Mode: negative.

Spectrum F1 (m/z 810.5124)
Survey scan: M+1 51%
strong (>30%): 168.0431 [C4H11NO4P-] 275.2036 [C18H27O2-] 301.2174 [C20H29O2-]
medium (5-30%): 65.9767 78.9583 95.0010 [C4HNO2-•] 177.2291 257.2299 315.1786
Call: Ion formula probably C47H73NO8P-. This ion alone may not settle the call. It comes off at 7.5 min.

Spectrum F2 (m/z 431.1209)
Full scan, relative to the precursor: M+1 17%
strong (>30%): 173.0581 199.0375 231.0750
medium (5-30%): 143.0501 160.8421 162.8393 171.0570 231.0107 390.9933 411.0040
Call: Ranked ion formulas (unconfirmed): C19H19N4O8- 0.32. It comes off at 7.0 min.

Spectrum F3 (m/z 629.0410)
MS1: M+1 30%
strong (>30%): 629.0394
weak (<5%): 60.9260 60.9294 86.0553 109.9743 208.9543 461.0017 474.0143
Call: Reads as inorganic or metal-containing ion. It comes off at 8.0 min.

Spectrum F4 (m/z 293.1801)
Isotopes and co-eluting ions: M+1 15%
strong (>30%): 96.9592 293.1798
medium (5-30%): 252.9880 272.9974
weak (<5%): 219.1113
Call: C14H29O4S-; most likely C14H30O4S as [M-H]-. No structure assigned. It comes off at 7.6 min.

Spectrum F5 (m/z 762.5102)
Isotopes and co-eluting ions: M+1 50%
strong (>30%): 277.2177 [C18H29O2-]
weak (<5%): 78.9578 168.0424
Call: C43H73NO8P-; most likely C43H74NO8P as [M-H]-. No structure assigned. Class: Glycerophospholipids. This scan alone may not settle the call. It comes off at 7.8 min.

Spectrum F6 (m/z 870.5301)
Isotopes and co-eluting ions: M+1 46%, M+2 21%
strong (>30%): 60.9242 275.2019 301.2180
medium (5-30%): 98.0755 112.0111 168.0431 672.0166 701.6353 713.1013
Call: Tentatively the lipid PC 40:10 (C48H76NO8P, [M+HCOO]-). It comes off at 7.5 min.

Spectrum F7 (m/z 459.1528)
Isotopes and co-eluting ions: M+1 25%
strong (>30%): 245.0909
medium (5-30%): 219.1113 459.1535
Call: Ranked ion formulas (unconfirmed): C21H23N4O8- 0.39. It comes off at 7.2 min.

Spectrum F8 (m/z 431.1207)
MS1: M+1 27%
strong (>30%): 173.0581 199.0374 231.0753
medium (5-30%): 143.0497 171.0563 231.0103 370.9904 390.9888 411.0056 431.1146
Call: Ranked ion formulas (unconfirmed): C19H19N4O8- 0.24. It comes off at 8.1 min.

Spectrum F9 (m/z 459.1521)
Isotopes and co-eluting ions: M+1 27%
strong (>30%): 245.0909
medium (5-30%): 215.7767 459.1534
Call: Ranked ion formulas (unconfirmed): C21H23N4O8- 0.21. It comes off at 7.7 min.

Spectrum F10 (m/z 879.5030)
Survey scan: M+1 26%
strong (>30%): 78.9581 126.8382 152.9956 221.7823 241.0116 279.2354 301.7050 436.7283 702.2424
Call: C47H76O13P-; most likely C45H73O11P as [M+CH3COO]-. No structure assigned. Some main peaks are unassigned, so the spectrum may be mixed. It comes off at 7.9 min.

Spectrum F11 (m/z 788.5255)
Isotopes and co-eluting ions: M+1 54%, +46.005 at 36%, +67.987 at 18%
strong (>30%): 277.2178 [C18H29O2-] 303.2329 [C20H31O2-]
medium (5-30%): 60.9269 78.9582 168.0423 277.1839 301.7101
weak (<5%): 248.2483 417.2664 [C25H37O5-] 513.3765
Call: Ion formula probably C45H75NO8P-. This ion alone may not settle the call. It comes off at 8.2 min.

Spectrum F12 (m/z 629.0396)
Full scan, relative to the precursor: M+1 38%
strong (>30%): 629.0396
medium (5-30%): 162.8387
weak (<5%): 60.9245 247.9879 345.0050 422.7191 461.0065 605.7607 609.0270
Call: Reads as inorganic or metal-containing ion. It comes off at 7.1 min.

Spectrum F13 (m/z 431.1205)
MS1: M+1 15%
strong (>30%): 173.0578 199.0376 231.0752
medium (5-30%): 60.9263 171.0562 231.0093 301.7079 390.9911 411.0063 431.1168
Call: Ranked ion formulas (unconfirmed): C19H19N4O8- 0.10. By mass alone: 173.0578 C6H9N2O4-. It comes off at 8.2 min.

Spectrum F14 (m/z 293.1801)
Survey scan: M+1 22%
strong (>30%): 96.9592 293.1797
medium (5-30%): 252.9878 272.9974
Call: C14H29O4S-; most likely C14H30O4S as [M-H]-. No structure assigned. It comes off at 7.8 min.

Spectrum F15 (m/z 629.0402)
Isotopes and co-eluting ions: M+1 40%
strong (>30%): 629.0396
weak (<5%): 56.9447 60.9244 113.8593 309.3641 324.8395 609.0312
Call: Reads as inorganic or metal-containing ion. It comes off at 6.9 min.

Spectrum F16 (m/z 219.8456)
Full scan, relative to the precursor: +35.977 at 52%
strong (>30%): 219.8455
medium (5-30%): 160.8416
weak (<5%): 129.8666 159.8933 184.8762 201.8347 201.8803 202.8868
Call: Reads as inorganic or metal-containing ion. It comes off at 7.1 min.

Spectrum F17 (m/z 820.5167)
strong (>30%): 275.2028 [C18H27O2-] 277.2174 [C18H29O2-]
medium (5-30%): 60.9210 589.0923 702.3214
Call: Tentatively the lipid PE 38:7 (C43H72NO8P, [M+CH3COO]-). This ion alone may not settle the call. The spectrum may be mixed. It comes off at 7.3 min.

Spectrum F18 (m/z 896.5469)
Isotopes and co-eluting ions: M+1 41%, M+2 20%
strong (>30%): 219.1196 [C17H15-] 219.1454 301.2180 [C20H29O2-] 327.2336 [C22H31O2-]
medium (5-30%): 78.9580 168.0435 [C4H11NO4P-] 224.0704 [C7H15NO5P-] 488.4871 [C33H62NO-] 506.6551 598.8903
Call: Ion formula probably C51H79NO10P-. It comes off at 7.9 min.

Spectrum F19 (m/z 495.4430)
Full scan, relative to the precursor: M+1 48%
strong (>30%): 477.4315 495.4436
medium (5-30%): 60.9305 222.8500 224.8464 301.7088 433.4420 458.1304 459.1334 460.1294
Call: Ion formula probably C31H59O4-. This scan alone may not settle the call. It comes off at 7.6 min.

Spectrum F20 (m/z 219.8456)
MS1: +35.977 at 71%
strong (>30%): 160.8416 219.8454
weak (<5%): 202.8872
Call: Reads as inorganic or metal-containing ion. It comes off at 7.3 min.

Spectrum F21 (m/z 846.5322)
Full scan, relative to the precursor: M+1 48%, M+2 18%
strong (>30%): 60.9271 168.0425 [C8H8O4-•] 251.2039 277.2189 [C18H29O2-] 301.2168 303.2345 [C20H31O2-] 327.2307 [C15H36O5P-] 349.6556 389.3435 [C26H45O2-] 701.9368
Call: C47H77NO10P-; most likely C46H76NO8P as [M+HCOO]-. No structure assigned. This scan alone may not settle the call. It comes off at 8.0 min.

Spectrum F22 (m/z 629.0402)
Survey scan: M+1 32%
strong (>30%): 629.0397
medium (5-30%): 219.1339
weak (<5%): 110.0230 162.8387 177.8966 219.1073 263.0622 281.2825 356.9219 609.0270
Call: Reads as inorganic or metal-containing ion. This scan alone may not settle the call. It comes off at 7.7 min.

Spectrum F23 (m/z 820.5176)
strong (>30%): 60.9234 60.9264 114.8825 251.2035 [C16H27O2-] 277.2178 [C18H29O2-] 701.4420 701.5645 [C43H75NO6-•]
Call: C45H75NO10P-; most likely C44H74NO8P as [M+HCOO]-. No structure assigned. This scan alone may not settle the call. The spectrum may be mixed. It comes off at 7.6 min.

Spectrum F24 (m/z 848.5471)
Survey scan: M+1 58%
strong (>30%): 219.0213 277.2181 [C18H29O2-] 303.2339 [C20H31O2-]
medium (5-30%): 78.9583 126.9394 138.9483 226.9745 244.2144 350.0340
Call: Probably PC 38:7, C46H78NO8P, as [M+HCOO]-. This scan alone may not settle the call. It comes off at 8.1 min.

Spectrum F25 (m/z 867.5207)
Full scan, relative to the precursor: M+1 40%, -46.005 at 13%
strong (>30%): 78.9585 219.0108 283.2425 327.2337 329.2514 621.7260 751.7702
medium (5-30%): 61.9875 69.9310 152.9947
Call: Ion formula C50H76O10P-; adduct and structure open. It comes off at 7.8 min.

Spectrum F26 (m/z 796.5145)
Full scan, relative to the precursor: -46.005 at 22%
strong (>30%): 60.9266 227.2020 [C14H27O2-] 301.2177 [C20H29O2-]
medium (5-30%): 58.9045 78.9581 418.3543 [C23H48NO5-] 463.9742 509.2520 [C23H42O10P-] 691.7981 702.6658
Call: Ion formula probably C43H75NO10P-. This scan alone may not settle the call. It comes off at 8.2 min.

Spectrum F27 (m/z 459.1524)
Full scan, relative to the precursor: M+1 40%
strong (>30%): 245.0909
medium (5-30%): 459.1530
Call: Ranked ion formulas (unconfirmed): C21H23N4O8- 0.38. It comes off at 7.9 min.

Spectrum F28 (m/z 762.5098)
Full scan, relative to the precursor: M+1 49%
strong (>30%): 215.2030 [C13H27O2-] 275.2021 [C18H27O2-] 277.2178 [C18H29O2-] 279.2332 [C18H31O2-]
medium (5-30%): 61.9874 78.9581 168.0429 [C4H11NO4P-] 215.1772 224.0692 [C7H15NO5P-] 253.2177 [C16H29O2-]
Call: Ion formula probably C43H73NO8P-. Class: Glycerophospholipids. This scan alone may not settle the call. It comes off at 8.2 min.

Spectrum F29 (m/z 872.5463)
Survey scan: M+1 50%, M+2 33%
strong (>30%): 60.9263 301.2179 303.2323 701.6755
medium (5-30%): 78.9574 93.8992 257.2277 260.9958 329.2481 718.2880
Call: C49H79NO10P-; most likely C48H78NO8P as [M+HCOO]-. No structure assigned. It comes off at 8.0 min.

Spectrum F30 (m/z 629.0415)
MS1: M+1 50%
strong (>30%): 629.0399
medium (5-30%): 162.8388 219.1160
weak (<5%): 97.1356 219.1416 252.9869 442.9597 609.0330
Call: Reads as inorganic or metal-containing ion. This scan alone may not settle the call. It comes off at 7.5 min.

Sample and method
Species: Danio rerio
Acquired on: Thermo Q Exactive HF-X Orbitrap
Time: 4 weeks
Genotype: wild type
Material: muscle
Method: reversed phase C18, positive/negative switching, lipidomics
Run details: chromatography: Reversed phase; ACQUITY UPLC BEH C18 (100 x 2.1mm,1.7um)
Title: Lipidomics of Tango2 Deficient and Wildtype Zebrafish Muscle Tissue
